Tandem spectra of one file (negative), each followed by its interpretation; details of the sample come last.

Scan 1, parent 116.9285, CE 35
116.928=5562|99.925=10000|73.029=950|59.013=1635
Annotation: No annotation. Eluted at 252 s.

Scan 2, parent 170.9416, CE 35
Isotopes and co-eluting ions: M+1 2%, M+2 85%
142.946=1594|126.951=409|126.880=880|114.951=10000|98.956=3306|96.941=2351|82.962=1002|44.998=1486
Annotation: Likely inorganic or metal-containing ion. Estimated probability 0.80. Eluted at 252 s.

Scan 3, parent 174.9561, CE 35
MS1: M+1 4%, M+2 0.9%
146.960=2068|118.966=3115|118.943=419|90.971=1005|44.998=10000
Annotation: Likely inorganic or metal-containing ion. Estimated probability 0.80. Eluted at 252 s.

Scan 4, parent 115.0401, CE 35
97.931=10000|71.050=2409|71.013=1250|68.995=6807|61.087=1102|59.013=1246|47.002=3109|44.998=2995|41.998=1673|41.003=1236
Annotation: The ion is C5H7O3-. The spectrum may be mixed. Eluted at 252 s.

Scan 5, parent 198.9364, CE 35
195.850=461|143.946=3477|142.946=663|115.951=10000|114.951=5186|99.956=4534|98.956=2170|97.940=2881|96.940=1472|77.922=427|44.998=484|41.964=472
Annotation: Likely inorganic or metal-containing ion. Estimated probability 0.80. Eluted at 253 s.

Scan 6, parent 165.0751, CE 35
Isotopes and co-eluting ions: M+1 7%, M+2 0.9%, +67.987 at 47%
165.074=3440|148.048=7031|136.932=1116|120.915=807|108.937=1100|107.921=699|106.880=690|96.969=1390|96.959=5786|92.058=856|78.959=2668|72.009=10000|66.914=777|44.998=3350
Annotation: The ion is C9H10NO2-. What was isolated is the M+1 isotope of that ion. Eluted at 253 s.

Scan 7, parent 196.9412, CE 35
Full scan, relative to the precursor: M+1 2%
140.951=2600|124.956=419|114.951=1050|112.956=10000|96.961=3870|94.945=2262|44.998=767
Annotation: Likely inorganic or metal-containing ion. Estimated probability 0.80. Eluted at 253 s.

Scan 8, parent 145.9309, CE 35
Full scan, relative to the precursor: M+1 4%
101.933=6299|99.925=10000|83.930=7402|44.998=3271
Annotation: Likely inorganic or metal-containing ion. Estimated probability 0.80. Eluted at 253 s.

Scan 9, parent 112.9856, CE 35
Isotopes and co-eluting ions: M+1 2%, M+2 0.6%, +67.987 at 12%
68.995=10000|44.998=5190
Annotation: Likely Trifluoroacetic acid, O=C(O)C(F)(F)F (C2HF3O2, [M-H]-). Estimated probability 0.81. Eluted at 253 s.
Assigned peaks: 68.995 CF3- (CO2 lost)
Structure candidates for C2HF3O2 [M-H]-, most likely first: Trifluoroacetic acid, O=C(O)C(F)(F)F, p=0.81; none of these, p=0.19

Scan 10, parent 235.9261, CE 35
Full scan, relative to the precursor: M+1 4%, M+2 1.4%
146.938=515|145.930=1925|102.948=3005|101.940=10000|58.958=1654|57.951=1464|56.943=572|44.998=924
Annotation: Likely inorganic or metal-containing ion. Estimated probability 0.80. Eluted at 253 s.

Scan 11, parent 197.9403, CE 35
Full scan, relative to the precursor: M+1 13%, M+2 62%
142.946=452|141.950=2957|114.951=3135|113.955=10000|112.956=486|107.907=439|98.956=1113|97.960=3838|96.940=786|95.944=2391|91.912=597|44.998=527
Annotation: Likely inorganic or metal-containing ion. Estimated probability 0.80. Eluted at 254 s.

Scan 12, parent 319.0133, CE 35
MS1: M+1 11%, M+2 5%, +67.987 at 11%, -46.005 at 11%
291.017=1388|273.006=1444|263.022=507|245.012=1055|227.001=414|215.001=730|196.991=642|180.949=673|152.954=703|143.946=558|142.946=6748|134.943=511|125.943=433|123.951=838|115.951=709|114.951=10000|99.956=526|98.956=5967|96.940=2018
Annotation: Likely inorganic or metal-containing ion. Estimated probability 0.80. Eluted at 254 s.

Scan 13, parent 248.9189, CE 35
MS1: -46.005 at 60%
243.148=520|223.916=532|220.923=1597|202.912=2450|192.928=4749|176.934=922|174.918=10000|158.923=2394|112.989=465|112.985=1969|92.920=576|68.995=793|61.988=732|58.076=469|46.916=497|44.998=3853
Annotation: Likely inorganic or metal-containing ion. Estimated probability 0.80. Eluted at 254 s.

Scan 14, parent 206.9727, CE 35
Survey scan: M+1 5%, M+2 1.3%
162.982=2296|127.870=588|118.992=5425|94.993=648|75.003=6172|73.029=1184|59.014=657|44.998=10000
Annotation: Precursor loses CO2 to 162.982. Eluted at 254 s.

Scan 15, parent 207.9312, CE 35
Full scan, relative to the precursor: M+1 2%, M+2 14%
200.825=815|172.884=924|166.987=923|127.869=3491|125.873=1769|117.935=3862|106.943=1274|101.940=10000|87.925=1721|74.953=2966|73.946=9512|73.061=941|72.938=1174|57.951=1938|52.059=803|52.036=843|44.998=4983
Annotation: Likely inorganic or metal-containing ion. Estimated probability 0.80. Eluted at 255 s.

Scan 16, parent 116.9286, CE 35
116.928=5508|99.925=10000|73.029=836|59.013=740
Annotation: No annotation. Eluted at 255 s.

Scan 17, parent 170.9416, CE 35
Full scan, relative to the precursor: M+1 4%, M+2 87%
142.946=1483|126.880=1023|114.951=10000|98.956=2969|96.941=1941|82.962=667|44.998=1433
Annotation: Likely inorganic or metal-containing ion. Estimated probability 0.80. Eluted at 255 s.

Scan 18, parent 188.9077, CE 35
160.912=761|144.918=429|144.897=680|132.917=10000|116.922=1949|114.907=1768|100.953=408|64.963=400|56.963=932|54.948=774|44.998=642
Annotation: Likely inorganic or metal-containing ion. Estimated probability 0.80. Eluted at 255 s.

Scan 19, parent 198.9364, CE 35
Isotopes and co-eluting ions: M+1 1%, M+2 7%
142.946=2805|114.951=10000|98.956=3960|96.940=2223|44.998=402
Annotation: Likely inorganic or metal-containing ion. Estimated probability 0.80. Eluted at 256 s.

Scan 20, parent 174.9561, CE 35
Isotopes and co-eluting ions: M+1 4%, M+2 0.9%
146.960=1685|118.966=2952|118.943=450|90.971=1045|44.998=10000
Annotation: Likely inorganic or metal-containing ion. Estimated probability 0.80. Eluted at 256 s.

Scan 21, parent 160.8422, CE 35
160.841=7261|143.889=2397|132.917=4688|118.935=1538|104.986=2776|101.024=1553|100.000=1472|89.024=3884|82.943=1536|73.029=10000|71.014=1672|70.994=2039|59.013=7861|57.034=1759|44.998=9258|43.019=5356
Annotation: Not annotated. The spectrum may be mixed. Eluted at 256 s.

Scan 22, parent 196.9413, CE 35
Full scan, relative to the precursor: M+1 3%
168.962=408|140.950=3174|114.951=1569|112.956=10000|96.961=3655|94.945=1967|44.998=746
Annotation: Likely inorganic or metal-containing ion. Estimated probability 0.80. Eluted at 256 s.

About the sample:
Source: Homo sapiens
Instrument: Thermo Orbitrap Fusion Lumos Tribrid
Preparation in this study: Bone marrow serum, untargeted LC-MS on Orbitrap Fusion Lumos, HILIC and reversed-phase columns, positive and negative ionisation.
This injection: time: day 28 after CAR T infusion; material: bone marrow serum; treatment: CD19 CAR T cell therapy; clinical group: leukemia, long-term responder to CD19 CAR T therapy; method: reversed-phase negative
Title: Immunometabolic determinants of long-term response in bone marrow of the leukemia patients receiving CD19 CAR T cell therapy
